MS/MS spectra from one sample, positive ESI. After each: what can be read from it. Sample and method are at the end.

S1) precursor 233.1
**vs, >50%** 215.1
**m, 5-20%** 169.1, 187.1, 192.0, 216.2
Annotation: Ion formula C10H21N2O4+; adduct and structure open. A better scan would help confirm this. Elutes at 1081 s. Energy setting: 35.

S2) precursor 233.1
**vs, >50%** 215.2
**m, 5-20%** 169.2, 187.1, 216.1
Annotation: Ion formula C10H21N2O4+; adduct and structure open. A better scan would help confirm this. Elutes at 1074 s. Energy setting: 35.

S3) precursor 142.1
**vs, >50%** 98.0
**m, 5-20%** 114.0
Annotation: Ion formula C6H12N3O+; adduct and structure open. A better scan would help confirm this. Elutes at 975 s. Energy setting: 35.

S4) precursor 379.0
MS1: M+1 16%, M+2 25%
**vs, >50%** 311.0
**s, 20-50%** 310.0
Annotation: Likely inorganic or metal-containing ion. A better scan would help confirm this. Confidence 0.78. Elutes at 1009 s. Energy setting: 35.

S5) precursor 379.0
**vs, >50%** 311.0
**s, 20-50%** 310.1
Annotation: Likely inorganic or metal-containing ion. A better scan would help confirm this. Confidence 0.78. Elutes at 1012 s. Energy setting: 35.

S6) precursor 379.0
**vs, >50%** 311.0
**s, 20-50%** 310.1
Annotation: Likely inorganic or metal-containing ion. A better scan would help confirm this. Confidence 0.78. Elutes at 1002 s. Energy setting: 35.

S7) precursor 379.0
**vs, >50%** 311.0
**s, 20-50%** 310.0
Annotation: Likely inorganic or metal-containing ion. A better scan would help confirm this. Confidence 0.78. Elutes at 1020 s. Energy setting: 35.

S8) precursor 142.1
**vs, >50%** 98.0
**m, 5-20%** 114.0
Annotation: Tentative composition C6H12N3O+. A better scan would help confirm this. Elutes at 991 s. Energy setting: 35.

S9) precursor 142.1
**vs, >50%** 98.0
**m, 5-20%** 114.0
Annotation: Ion formula C6H12N3O+; adduct and structure open. A better scan would help confirm this. Elutes at 978 s. Energy setting: 35.

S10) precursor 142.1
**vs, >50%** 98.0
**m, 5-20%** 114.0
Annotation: Ion formula C6H12N3O+; adduct and structure open. A better scan would help confirm this. Elutes at 998 s. Energy setting: 35.

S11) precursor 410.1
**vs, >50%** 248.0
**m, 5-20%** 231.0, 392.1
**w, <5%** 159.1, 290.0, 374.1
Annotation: Likely inorganic or metal-containing ion. Confidence 0.65. Elutes at 1015 s. Energy setting: 35.

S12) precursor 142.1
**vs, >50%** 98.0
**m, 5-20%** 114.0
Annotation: Tentative composition C6H12N3O+. A better scan would help confirm this. Elutes at 994 s. Energy setting: 35.

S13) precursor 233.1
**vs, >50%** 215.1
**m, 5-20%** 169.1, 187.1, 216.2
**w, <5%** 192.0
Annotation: Ion formula C10H21N2O4+; adduct and structure open. A better scan would help confirm this. Elutes at 1079 s. Energy setting: 35.

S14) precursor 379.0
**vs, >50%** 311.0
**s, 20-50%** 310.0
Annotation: Likely inorganic or metal-containing ion. A better scan would help confirm this. Confidence 0.78. Elutes at 1022 s. Energy setting: 35.

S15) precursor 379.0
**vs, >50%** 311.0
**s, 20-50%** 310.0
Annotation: Likely inorganic or metal-containing ion. A better scan would help confirm this. Confidence 0.78. Elutes at 1023 s. Energy setting: 35.

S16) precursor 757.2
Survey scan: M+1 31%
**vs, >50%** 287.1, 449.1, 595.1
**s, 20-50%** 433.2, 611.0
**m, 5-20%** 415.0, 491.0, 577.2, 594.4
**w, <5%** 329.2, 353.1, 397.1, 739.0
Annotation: Tentative composition C33H41O20+. Elutes at 1158 s. Energy setting: 35.

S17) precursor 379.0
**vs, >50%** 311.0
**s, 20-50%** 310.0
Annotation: Likely inorganic or metal-containing ion. A better scan would help confirm this. Confidence 0.78. Elutes at 1006 s. Energy setting: 35.

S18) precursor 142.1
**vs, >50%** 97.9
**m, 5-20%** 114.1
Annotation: Tentative composition C6H12N3O+. A better scan would help confirm this. Elutes at 996 s. Energy setting: 35.

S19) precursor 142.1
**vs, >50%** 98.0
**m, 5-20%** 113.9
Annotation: Tentative composition C6H12N3O+. A better scan would help confirm this. Elutes at 982 s. Energy setting: 35.

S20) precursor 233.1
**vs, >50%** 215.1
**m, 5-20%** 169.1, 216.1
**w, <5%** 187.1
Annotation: Ion formula C10H21N2O4+; adduct and structure open. A better scan would help confirm this. Elutes at 1077 s. Energy setting: 35.

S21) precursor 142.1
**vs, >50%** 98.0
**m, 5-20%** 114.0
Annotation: Tentative composition C6H12N3O+. A better scan would help confirm this. Elutes at 993 s. Energy setting: 35.

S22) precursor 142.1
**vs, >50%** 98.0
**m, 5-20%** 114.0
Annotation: Tentative composition C6H12N3O+. A better scan would help confirm this. Elutes at 980 s. Energy setting: 35.

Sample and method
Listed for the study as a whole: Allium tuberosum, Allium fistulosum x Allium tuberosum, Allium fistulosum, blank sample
Acquired on: LTQ-FT (Thermo Fisher Scientific)
Sample metadata: tissue: leaf; organism: Allium fistulosum x Allium tuberosum; cultivar: Nakamidori
Study: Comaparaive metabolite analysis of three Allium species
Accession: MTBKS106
